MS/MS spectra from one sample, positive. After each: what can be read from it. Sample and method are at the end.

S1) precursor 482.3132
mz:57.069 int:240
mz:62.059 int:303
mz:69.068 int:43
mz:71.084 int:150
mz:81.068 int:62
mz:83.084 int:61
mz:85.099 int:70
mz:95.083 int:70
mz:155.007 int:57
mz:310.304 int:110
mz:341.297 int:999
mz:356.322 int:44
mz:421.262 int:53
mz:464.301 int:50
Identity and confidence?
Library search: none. No formula scored well. Precursor loses C2H8NO4P to 341.297. By mass alone: 71.084 C5H11+, 62.059 C2H8NO+, 57.069 C4H9+. Observed at 8.4 min.

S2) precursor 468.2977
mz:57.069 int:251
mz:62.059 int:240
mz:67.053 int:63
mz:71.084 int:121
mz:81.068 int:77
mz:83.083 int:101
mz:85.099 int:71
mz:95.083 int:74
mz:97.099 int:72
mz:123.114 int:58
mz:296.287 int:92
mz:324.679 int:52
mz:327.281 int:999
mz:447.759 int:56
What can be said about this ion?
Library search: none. No formula scored well. Precursor loses C2H8NO4P to 327.281. By mass alone: 62.059 C2H8NO+, 57.069 C4H9+. Observed at 7.9 min.

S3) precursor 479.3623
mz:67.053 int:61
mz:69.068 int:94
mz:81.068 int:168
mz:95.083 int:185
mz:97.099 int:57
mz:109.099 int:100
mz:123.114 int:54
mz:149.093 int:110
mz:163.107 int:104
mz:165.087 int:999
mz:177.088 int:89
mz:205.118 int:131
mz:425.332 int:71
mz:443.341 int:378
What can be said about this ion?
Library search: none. No formula scored well. Precursor loses 2 H2O to 443.341. By mass alone: 69.068 C5H9+. Observed at 8.1 min.

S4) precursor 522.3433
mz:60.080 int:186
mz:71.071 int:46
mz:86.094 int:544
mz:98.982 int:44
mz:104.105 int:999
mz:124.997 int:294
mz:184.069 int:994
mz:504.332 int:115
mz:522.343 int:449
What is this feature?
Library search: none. No formula scored well. Precursor loses H2O to 504.332. By mass alone: 60.080 C3H10N+. Observed at 7.8 min.

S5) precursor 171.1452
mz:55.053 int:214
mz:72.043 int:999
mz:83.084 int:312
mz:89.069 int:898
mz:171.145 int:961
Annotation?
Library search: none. No formula scored well. Observed at 7.7 min.

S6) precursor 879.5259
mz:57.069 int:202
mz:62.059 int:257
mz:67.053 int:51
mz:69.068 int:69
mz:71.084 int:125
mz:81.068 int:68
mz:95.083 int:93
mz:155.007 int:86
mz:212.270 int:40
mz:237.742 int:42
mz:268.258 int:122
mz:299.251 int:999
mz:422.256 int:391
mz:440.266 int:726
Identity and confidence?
Possibly a dimer of the ion at 440.266. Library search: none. No formula scored well. By mass alone: 71.084 C5H11+, 69.068 C5H9+, 62.059 C2H8NO+, 57.069 C4H9+. Observed at 7.3 min.

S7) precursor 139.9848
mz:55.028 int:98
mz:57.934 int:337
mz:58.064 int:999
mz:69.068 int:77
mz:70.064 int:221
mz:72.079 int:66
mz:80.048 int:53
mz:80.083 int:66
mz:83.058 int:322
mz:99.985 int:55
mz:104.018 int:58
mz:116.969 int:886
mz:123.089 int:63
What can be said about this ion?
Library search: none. No formula scored well. Observed at 8.1 min.

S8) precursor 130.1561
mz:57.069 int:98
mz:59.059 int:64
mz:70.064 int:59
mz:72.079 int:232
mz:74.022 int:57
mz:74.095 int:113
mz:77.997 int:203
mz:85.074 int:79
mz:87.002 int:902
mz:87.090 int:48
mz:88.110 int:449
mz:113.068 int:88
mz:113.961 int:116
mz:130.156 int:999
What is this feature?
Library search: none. No formula scored well. Precursor loses C3H6 to 88.110, C4H8 to 74.095. By mass alone: 72.079 C4H10N+, 57.069 C4H9+. Observed at 7.2 min.

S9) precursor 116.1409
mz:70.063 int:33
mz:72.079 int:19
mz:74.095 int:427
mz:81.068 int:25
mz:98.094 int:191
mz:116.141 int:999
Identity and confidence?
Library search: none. No formula scored well. Precursor loses C3H6 to 74.095. Observed at 8.3 min.

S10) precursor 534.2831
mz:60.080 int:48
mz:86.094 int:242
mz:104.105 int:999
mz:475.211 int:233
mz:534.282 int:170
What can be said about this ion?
Ion formula probably C27H45NNaO6S+. Another ion of the same compound would help confirm this. Some main peaks are unassigned, so the spectrum may be mixed. Observed at 7.7 min.

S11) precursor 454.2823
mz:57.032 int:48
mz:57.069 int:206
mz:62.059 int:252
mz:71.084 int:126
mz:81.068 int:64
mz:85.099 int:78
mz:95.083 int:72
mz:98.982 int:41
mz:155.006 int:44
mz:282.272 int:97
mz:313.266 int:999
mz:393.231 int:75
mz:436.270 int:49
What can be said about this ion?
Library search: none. No formula scored well. Precursor loses C2H8NO4P to 313.266. By mass alone: 71.084 C5H11+, 62.059 C2H8NO+, 57.069 C4H9+. Observed at 7.7 min.

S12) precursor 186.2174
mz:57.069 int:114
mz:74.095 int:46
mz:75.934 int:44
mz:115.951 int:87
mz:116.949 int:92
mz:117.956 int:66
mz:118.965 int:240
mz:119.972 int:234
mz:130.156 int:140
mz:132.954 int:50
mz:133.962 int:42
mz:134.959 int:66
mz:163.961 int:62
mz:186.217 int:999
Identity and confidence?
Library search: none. No formula scored well. Precursor loses C4H8 to 130.156. Observed at 7.9 min.

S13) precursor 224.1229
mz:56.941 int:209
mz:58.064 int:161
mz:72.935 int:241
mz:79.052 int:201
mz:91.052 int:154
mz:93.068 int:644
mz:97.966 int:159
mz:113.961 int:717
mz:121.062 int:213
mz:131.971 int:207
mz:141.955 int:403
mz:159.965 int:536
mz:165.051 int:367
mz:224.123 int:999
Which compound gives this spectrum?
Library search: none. No formula scored well. Precursor loses C3H9N to 165.051. By mass alone: 58.064 C3H8N+. Observed at 7.7 min.

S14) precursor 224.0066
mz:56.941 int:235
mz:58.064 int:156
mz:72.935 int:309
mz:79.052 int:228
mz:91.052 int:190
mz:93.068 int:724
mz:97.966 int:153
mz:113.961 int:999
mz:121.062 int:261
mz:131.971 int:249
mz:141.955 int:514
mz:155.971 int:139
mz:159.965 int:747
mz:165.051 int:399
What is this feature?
Reads as inorganic or metal-containing ion. Observed at 7.9 min.

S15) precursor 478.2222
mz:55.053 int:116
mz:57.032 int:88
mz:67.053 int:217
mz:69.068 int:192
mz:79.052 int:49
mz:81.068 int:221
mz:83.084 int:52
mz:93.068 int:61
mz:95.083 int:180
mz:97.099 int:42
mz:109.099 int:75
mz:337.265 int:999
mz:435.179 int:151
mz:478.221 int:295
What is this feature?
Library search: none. No formula scored well. By mass alone: 69.068 C5H9+, 57.032 C3H5O+, 55.053 C4H7+. Observed at 7.3 min.

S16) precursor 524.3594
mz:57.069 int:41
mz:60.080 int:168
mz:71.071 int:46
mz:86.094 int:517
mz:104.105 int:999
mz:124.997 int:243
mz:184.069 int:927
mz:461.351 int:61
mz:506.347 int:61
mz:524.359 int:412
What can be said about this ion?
Ion formula probably C26H53NO7P+. The selected precursor is its M+2 isotope peak. Observed at 8.3 min.

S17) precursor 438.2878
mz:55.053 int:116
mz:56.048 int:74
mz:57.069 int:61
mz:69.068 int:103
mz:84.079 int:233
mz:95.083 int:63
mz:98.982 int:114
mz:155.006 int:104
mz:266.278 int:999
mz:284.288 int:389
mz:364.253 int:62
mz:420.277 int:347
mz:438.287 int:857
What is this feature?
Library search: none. No formula scored well. Precursor loses H2O to 420.277. By mass alone: 69.068 C5H9+, 57.069 C4H9+, 56.048 C3H6N+, 55.053 C4H7+. Observed at 7.9 min.

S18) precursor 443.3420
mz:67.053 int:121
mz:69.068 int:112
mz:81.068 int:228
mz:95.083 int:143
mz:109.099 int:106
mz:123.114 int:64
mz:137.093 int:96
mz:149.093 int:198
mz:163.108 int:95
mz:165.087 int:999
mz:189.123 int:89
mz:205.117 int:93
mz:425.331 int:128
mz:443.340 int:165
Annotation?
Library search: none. No formula scored well. Precursor loses H2O to 425.331. By mass alone: 69.068 C5H9+. Observed at 8.1 min.

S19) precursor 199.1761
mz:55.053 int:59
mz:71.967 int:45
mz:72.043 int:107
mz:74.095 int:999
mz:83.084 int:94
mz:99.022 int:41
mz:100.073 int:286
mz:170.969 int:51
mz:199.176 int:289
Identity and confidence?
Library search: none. No formula scored well. Observed at 8.3 min.

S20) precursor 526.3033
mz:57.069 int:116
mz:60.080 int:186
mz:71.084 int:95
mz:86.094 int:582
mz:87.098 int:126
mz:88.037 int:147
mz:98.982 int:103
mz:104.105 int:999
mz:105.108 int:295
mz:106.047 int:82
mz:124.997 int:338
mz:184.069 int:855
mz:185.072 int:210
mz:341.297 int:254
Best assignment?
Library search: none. No formula scored well. By mass alone: 71.084 C5H11+, 60.080 C3H10N+, 57.069 C4H9+. Observed at 8.3 min.

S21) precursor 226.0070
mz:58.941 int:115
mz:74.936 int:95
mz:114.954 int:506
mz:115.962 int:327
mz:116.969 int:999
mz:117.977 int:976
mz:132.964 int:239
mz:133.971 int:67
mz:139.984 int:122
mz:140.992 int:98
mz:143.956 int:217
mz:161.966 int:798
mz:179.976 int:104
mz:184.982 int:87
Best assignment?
Reads as inorganic or metal-containing ion. Observed at 8.4 min.

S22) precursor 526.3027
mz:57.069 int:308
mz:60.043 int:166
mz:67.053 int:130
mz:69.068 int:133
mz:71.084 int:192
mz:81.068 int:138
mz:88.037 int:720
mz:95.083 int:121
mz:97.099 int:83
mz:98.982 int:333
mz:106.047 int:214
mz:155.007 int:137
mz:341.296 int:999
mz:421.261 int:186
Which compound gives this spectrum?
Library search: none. No formula scored well. By mass alone: 71.084 C5H11+, 69.068 C5H9+, 60.043 C2H6NO+, 57.069 C4H9+. Observed at 7.5 min.

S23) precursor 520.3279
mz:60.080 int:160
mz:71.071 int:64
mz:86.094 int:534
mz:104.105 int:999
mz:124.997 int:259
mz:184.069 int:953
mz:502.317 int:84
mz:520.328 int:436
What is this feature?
Ion formula probably C24H50NNaO7P+. The selected precursor is its M+2 isotope peak. Observed at 7.4 min.

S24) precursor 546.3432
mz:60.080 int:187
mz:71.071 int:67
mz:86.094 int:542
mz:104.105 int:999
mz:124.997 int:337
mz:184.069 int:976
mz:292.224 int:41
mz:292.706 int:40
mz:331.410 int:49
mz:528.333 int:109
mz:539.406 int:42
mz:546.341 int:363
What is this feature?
Ion formula probably C26H52NNaO7P+. The selected precursor is its M+2 isotope peak. Observed at 7.7 min.

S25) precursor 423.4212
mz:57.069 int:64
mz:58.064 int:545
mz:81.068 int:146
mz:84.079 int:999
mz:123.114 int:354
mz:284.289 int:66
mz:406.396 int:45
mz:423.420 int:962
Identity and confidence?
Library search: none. No formula scored well. By mass alone: 58.064 C3H8N+, 57.069 C4H9+. Observed at 7.5 min.

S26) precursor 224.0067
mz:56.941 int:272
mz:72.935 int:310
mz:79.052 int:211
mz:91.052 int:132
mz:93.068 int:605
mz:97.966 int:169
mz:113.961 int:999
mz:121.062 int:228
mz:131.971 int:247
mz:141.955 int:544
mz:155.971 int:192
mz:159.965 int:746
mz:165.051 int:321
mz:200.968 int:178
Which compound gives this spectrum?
Reads as inorganic or metal-containing ion. Observed at 8.3 min.

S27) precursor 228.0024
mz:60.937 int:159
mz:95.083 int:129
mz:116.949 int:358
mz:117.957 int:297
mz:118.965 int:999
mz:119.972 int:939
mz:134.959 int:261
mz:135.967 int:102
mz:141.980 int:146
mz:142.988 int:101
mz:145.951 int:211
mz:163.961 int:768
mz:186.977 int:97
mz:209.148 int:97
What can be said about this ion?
Reads as inorganic or metal-containing ion. Observed at 7.8 min.

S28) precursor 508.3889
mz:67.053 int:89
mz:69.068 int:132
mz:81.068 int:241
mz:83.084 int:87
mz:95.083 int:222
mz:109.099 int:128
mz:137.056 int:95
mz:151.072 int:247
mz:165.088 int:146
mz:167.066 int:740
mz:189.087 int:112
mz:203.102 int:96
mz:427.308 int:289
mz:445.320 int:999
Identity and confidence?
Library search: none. No formula scored well. Observed at 8.2 min.

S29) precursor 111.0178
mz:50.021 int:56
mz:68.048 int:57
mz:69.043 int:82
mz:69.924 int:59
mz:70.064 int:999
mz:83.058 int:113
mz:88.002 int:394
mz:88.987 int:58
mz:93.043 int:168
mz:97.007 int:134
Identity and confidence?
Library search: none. No formula scored well. Observed at 8.4 min.

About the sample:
Species: Mus musculus
Mass spectrometer: Q Exactive
Project: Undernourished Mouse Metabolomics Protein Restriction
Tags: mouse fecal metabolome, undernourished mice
